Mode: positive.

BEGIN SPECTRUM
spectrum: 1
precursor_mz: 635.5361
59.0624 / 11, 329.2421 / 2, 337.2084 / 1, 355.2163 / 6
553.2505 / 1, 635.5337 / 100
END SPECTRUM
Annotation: Tentative composition C38H71N2O5+. Another ion of the same compound would help confirm this. Observed at 3.4 min.

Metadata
This injection: method: positive mode QTOF; run type: pooled QC
Title: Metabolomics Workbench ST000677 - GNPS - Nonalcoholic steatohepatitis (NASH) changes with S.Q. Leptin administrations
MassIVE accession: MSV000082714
